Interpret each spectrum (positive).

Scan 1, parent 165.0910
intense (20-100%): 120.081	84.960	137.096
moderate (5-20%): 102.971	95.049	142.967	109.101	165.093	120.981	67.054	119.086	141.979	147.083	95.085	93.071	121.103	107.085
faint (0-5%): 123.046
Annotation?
Mass differences fit CO to 137.096. Low-mass fragments fit 120.081 C8H10N+, 119.086 C9H11+, 109.101 C8H13+, 107.085 C8H11+, 93.071 C7H9+, 67.054 C5H7+. Often a marker: 120.081 (phenylalanine immonium); isomers are possible. It comes off at 132 s.

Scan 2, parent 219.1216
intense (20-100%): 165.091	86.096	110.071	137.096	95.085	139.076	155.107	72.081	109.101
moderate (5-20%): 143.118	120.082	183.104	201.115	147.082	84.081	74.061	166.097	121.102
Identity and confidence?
Mass differences fit 3 H2O to 165.091, CH2O2 + H2O to 155.107. Low-mass fragments fit 121.102 C9H13+, 109.101 C8H13+, 95.085 C7H11+, 86.096 C5H12N+, 84.081 C5H10N+, 74.061 C3H8NO+, 72.081 C4H10N+. Often a marker: 86.096 (leucine or isoleucine immonium); isomers are possible. It comes off at 135 s.

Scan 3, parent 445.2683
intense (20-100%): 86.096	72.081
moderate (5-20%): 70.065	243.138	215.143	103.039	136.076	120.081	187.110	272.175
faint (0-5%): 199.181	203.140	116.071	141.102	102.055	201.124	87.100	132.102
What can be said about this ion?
Ion C20H37N4O7+, likely [M+H]+ of C20H36N4O7; structure open. A better scan would help confirm this. It comes off at 134 s.
Fragment ions: 243.138: C16H19O2+; 215.143: C15H19O+; 203.140: C9H19N2O3+; 201.124: C9H17N2O3+; 199.181: C11H23N2O+; 141.102: C7H13N2O+; 136.076: C8H10NO+; 132.102: C6H14NO2+; 120.081: C8H10N+; 116.071: C5H10NO2+; 103.039: C4H7O3+; 102.055: C4H8NO2+; 86.096: C5H12N+; 72.081: C4H10N+; 70.065: C4H8N+

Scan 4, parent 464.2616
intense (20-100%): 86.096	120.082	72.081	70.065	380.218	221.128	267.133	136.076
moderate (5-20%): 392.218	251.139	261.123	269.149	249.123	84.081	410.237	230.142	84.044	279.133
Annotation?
Low-mass fragments fit 86.096 C5H12N+, 84.081 C5H10N+, 84.044 C4H6NO+, 72.081 C4H10N+, 70.065 C4H8N+. Often a marker: 86.096 (leucine or isoleucine immonium), 70.065 (proline immonium); isomers are possible. It comes off at 133 s.

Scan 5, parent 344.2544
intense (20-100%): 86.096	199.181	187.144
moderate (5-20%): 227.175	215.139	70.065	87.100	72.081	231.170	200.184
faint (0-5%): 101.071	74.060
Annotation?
Tentatively Leu-Ile-Val, CCC(C)C(NC(=O)C(N)CC(C)C)C(=O)NC(C(=O)O)C(C)C or a related isomer (C17H33N3O4, [M+H]+). It comes off at 135 s.
Structure candidates for C17H33N3O4 [M+H]+, most likely first: 0.05 Leu-Leu-Val, CC(C)CC(N)C(=O)NC(CC(C)C)C(=O)NC(C(=O)O)C(C)C; 0.03 Ile-Leu-Val, CCC(C)C(N)C(=O)NC(CC(C)C)C(=O)NC(C(=O)O)C(C)C; 0.03 Leu-Ile-Val, CCC(C)C(NC(=O)C(N)CC(C)C)C(=O)NC(C(=O)O)C(C)C; 0.89 other
Fragment ions: 231.170: C11H23N2O3+; 227.175: C12H23N2O2+; 215.139: C10H19N2O3+; 199.181: C11H23N2O+; 187.144: C9H19N2O2+; 86.096: C5H12N+; 72.081: C4H10N+; 70.065: C4H8N+

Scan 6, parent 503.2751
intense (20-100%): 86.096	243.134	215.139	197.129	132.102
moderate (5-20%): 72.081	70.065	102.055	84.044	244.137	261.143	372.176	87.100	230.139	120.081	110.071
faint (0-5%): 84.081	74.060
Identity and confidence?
Best ion formula, uncertain: C22H39N4O9+. It comes off at 132 s.
Structure candidates for C22H38N4O9 [M+H]+, most likely first: 0.07 CC(C)CC(N)C(=O)NC(CCC(=O)O)C(=O)NC(CCC(=O)O)C(=O)NC(CC(C)C)C(=O)O; 0.03 CCC(C)C(NC(=O)C(CCC(=O)O)NC(=O)C(CCC(=O)O)NC(=O)C(N)CC(C)C)C(=O)O (in silico); 0.90 other
Fragment ions: 372.176: C16H26N3O7+; 261.143: C11H21N2O5+; 243.134: C11H19N2O4+; 230.139: C11H20NO4+; 215.139: C10H19N2O3+; 197.129: C10H17N2O2+; 132.102: C6H14NO2+; 120.081: C8H10N+; 110.071: C5H8N3+; 102.055: C4H8NO2+; 86.096: C5H12N+; 84.081: C5H10N+; 84.044: C4H6NO+; 74.060: C3H8NO+; 72.081: C4H10N+; 70.065: C4H8N+

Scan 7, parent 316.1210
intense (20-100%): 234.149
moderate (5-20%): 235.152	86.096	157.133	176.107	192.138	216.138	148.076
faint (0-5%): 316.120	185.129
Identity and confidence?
Best ion formula, uncertain: C14H22NO5S+. It comes off at 131 s.
Fragment ions: 316.120: precursor; 234.149: C14H20NO2+ (loss of H2O3S); 216.138: C14H18NO+ (loss of H4O4S); 192.138: C12H18NO+; 176.107: C11H14NO+; 148.076: C9H10NO+; 86.096: C5H12N+

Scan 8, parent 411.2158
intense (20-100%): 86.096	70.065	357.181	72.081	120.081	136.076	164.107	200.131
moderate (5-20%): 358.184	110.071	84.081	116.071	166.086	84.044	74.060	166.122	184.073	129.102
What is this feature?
Best ion formula, uncertain: C20H31N2O7+. A better scan would help confirm this. It comes off at 132 s.
Fragment ions: 357.181: C20H25N2O4+ (loss of 3 H2O); 166.122: C10H16NO+; 166.086: C9H12NO2+; 164.107: C10H14NO+; 136.076: C8H10NO+; 129.102: C6H13N2O+; 120.081: C8H10N+; 116.071: C5H10NO2+; 86.096: C5H12N+; 84.081: C5H10N+; 84.044: C4H6NO+; 74.060: C3H8NO+; 72.081: C4H10N+; 70.065: C4H8N+

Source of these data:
Sample origin: Mus musculus
Mass spectrometer: Q-Exactive
Study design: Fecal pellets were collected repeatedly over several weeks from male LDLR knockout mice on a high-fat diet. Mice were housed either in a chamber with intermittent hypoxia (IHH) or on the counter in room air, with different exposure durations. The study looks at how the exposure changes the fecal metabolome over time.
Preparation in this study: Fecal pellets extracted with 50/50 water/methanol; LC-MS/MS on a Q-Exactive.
Medium: high-fat diet
Genotype: LDLR knockout
Setting: In chamber
Extract: 50/50 water/methanol
Material: feces
Dose: 4 weeks
Latitude and longitude as deposited: 32.84 N, 117.26 W
Cage: 10
Treatment: intermittent hypoxia (IHH)
Time: collection 7
Dataset: Mouse Fecal Metabolites
Keywords: Mouse, Fecal, Feces
MassIVE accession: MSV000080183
